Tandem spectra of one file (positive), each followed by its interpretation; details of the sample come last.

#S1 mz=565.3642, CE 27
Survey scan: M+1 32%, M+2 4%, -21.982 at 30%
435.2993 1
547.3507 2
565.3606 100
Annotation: Likely formula C29H54N2O5S ([M+Na]+, ion C29H54N2NaO5S+). Another ion of the same compound would help confirm this. Eluted at 6.6 min.
Peaks:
435.2993 C23H44N2NaO2S+ (C6H10O3 lost)
547.3507 C29H52N2NaO4S+ (H2O lost)
565.3606 C29H54N2NaO5S+ (precursor)

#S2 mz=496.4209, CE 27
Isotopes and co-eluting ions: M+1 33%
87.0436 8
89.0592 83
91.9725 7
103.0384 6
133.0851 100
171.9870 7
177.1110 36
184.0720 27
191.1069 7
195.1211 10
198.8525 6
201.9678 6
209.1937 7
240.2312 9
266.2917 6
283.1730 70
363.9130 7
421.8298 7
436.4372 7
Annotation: Likely formula C26H54O7 ([M+NH4]+, ion C26H58NO7+). Eluted at 6.5 min.
Structure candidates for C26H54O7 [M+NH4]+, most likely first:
0.30 3,6,9,12,15,18-Hexaoxadotriacontan-1-ol, CCCCCCCCCCCCCCOCCOCCOCCOCCOCCOCCO
0.07 CCCCCCCCCCCCC(C)OCCOCCOCCOCCOCCOCCO (in silico)
0.63 other
Peaks:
87.0436 C4H7O2+
103.0384 C4H7O3+
195.1211 C8H19O5+
240.2312 C15H30NO+
283.1730 C12H27O7+

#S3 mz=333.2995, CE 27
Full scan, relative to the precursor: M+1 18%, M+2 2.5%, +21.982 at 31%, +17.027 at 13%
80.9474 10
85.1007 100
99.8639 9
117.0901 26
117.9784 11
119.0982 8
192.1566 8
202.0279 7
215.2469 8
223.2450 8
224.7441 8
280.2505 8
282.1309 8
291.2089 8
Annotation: Best ion formula, uncertain: C19H41O4+. Eluted at 6.5 min.
Peaks:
85.1007 C6H13+
117.0901 C6H13O2+

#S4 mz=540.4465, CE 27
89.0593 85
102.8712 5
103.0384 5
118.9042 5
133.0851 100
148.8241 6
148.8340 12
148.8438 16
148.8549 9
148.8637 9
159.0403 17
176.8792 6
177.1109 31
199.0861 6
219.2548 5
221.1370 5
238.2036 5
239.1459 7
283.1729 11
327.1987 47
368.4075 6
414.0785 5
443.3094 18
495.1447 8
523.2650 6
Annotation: [M+NH4]+ of C28H58O8; a weak lead is CCCCCCCCCCCCCCOCCOCCOCCOCCOCCOCCOCCO or something close to it. A better scan would help confirm this. The spectrum may be mixed. Eluted at 6.5 min.
Structure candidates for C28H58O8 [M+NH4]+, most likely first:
0.56 CCCCCCCCCCCCCCOCCOCCOCCOCCOCCOCCOCCO
0.44 other
Peaks:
103.0384 C4H7O3+
283.1729 C12H27O7+
327.1987 C14H31O8+

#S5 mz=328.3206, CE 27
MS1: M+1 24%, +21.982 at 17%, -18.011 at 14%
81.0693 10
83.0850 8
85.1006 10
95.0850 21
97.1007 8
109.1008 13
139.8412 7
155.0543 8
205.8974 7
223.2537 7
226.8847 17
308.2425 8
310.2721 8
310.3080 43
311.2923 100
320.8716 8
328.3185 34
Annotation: [M+H]+ of C20H41NO2; probably NAE 18:0, CCCCCCCCCCCCCCCCCC(=O)NCCO or a near isomer. Likely class: Organonitrogen compounds. Eluted at 6.6 min.
Structure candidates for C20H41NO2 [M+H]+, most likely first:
0.79 NAE 18:0, CCCCCCCCCCCCCCCCCC(=O)NCCO
0.21 other
Peaks:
81.0693 C6H9+
83.0850 C6H11+
85.1006 C6H13+
95.0850 C7H11+
97.1007 C7H13+
109.1008 C8H13+
310.3080 C20H40NO+ (H2O lost)
311.2923 C20H39O2+ (NH3 lost)
328.3185 C20H42NO2+ (precursor)

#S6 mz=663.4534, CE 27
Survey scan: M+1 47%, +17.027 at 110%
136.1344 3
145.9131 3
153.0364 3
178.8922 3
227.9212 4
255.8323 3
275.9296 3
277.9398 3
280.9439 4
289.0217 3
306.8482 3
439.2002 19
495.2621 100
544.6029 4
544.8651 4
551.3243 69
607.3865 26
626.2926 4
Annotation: [M+H]+ of C42H63O4P; probably Tris(2,4-di-tert-butylphenyl)phosphate, CC(C)(C)c1ccc(OP(=O)(Oc2ccc(C(C)(C)C)cc2C(C)(C)C)Oc2ccc(C(C)(C)C)cc2C(C)(C)C)c(C(C)(C)C)c1 or a near isomer. Eluted at 6.5 min.
Structure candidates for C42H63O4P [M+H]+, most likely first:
0.39 Tris(2,4-di-tert-butylphenyl)phosphate, CC(C)(C)c1ccc(OP(=O)(Oc2ccc(C(C)(C)C)cc2C(C)(C)C)Oc2ccc(C(C)(C)C)cc2C(C)(C)C)c(C(C)(C)C)c1
0.04 tris(3,5-ditert-butylphenyl) phosphate, CC(C)(C)c1cc(OP(=O)(Oc2cc(C(C)(C)C)cc(C(C)(C)C)c2)Oc2cc(C(C)(C)C)cc(C(C)(C)C)c2)cc(C(C)(C)C)c1
0.57 other
Peaks:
439.2002 C26H32O4P+
495.2621 C30H40O4P+ (C12H24 lost)
551.3243 C34H48O4P+ (C8H16 lost)
607.3865 C38H56O4P+ (C4H8 lost)

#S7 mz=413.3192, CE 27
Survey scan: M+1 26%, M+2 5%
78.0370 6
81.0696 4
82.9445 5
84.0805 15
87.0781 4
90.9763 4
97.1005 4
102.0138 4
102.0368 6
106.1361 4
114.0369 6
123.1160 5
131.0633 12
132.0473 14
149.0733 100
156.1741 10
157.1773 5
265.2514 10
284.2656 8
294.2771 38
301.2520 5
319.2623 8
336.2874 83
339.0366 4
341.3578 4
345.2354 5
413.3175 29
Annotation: Likely formula C23H44N2O2S ([M+H]+, ion C23H45N2O2S+). Eluted at 6.6 min.
Structure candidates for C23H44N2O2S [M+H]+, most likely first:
0.18 CCCCCCCCC=CCCCCCCCC(=O)NCCC(=O)NCCS (in silico)
0.82 other
Peaks:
78.0370 C2H8NS+
81.0696 C6H9+
84.0805 C5H10N+
97.1005 C7H13+
102.0368 C4H8NS+
114.0369 C5H8NS+
123.1160 C9H15+
131.0633 C5H11N2S+
132.0473 C5H10NOS+
149.0733 C5H13N2OS+
156.1741 C10H22N+
265.2514 C18H33O+ (C5H12N2OS lost)
294.2771 C19H36NO+ (C4H9NOS lost)
301.2520 C21H33O+ (C2H12N2OS lost)
319.2623 C21H35O2+ (C2H10N2S lost)
336.2874 C21H38NO2+ (C2H7NS lost)
413.3175 C23H45N2O2S+ (precursor)

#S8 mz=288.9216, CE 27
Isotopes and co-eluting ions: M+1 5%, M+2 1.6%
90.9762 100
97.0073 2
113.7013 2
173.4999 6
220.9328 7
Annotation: Likely inorganic or metal-containing ion. A better scan would help confirm this. Eluted at 6.5 min.

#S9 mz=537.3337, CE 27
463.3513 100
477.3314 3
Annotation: The ion is C32H50KO4+. Another ion of the same compound would help confirm this. Much of the strong signal is not assigned to this ion. The spectrum may be mixed. Eluted at 6.5 min.

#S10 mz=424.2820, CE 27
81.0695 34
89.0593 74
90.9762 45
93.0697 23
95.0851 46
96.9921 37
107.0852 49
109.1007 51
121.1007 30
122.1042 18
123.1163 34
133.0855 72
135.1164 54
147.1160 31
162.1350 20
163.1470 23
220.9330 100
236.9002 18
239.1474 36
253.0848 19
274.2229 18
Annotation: Low-mass fragments fit 163.1470 C12H19+, 147.1160 C11H15+, 135.1164 C10H15+, 133.0855 C6H13O3+, 123.1163 C9H15+, 121.1007 C9H13+, 109.1007 C8H13+, 107.0852 C8H11+, 95.0851 C7H11+, 93.0697 C7H9+, 89.0593 C4H9O2+, 81.0695 C6H9+. The spectrum may be mixed. Eluted at 6.5 min.

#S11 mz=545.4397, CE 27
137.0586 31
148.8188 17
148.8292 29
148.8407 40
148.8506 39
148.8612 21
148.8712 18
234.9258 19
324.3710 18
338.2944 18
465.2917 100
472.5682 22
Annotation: Best ion formula, uncertain: C34H58NO4+. What was isolated is the M+1 isotope of that ion. The spectrum may be mixed. Eluted at 6.5 min.

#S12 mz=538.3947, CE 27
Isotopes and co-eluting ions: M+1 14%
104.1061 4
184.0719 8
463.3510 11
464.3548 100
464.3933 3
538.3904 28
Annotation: Ranked ion formulas (unconfirmed): C27H56NO9+ (57% of fragment height). The first would be C27H52O9 as [M+NH4]+. Eluted at 6.6 min.

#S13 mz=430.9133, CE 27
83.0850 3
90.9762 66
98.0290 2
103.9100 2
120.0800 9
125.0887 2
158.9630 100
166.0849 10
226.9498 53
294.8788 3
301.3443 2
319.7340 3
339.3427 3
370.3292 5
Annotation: Probably not a sample metabolite as such: salt cluster ion, C6H6O12Na7+. The spectrum may be mixed. Eluted at 6.5 min.

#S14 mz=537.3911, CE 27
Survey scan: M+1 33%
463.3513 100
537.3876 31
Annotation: Best ion formula, uncertain: C33H54NaO4+. Eluted at 6.6 min.
Peaks:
463.3513 C30H48NaO2+ (C3H6O2 lost)
537.3876 C33H54NaO4+ (precursor)

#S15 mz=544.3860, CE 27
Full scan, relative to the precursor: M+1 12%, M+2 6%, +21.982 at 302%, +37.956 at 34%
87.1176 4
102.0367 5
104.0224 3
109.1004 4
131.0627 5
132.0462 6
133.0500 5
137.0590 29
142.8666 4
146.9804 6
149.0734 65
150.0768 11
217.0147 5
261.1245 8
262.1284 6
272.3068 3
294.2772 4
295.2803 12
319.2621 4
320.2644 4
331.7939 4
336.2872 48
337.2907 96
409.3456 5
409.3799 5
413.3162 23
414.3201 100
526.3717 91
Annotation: Likely formula C29H54N2O5S ([M+H]+, ion C29H55N2O5S+). What was isolated is the M+1 isotope of that ion. Eluted at 6.6 min.

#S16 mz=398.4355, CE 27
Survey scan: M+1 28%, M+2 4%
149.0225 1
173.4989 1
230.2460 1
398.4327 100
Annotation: Best ion formula, uncertain: C26H56NO+. Eluted at 6.5 min.

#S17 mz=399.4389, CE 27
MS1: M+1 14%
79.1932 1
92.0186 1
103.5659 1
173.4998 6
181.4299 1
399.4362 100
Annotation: Best ion formula, uncertain: C26H56NO+. What was isolated is the M+1 isotope of that ion. Eluted at 6.5 min.

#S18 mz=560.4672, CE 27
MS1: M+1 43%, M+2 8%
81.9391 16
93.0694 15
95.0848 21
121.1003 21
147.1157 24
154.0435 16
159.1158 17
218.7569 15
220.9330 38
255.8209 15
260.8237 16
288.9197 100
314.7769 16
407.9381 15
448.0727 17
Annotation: Low-mass fragments fit 159.1158 C12H15+, 147.1157 C11H15+, 121.1003 C9H13+, 95.0848 C7H11+, 93.0694 C7H9+. Eluted at 6.6 min.

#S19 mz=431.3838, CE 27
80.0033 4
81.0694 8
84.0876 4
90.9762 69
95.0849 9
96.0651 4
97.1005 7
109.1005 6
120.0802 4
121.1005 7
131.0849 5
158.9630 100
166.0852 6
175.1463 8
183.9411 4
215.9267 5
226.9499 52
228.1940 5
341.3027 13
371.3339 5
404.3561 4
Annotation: Low-mass fragments fit 131.0849 C10H11+, 121.1005 C9H13+, 109.1005 C8H13+, 97.1005 C7H13+, 95.0849 C7H11+, 81.0694 C6H9+. The spectrum may be mixed. Eluted at 6.5 min.

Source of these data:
Sample origin: Helicoverpa armigera
MS platform: Thermo Fusion Tribrid Orbitrap
Study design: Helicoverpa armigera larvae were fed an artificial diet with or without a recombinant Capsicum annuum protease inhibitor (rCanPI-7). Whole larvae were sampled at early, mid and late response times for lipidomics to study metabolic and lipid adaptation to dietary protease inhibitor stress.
Treatment: artificial diet (control)
Method: positive mode
Time: late response (48 h)
Material: whole larvae
Medium: artificial diet
Title: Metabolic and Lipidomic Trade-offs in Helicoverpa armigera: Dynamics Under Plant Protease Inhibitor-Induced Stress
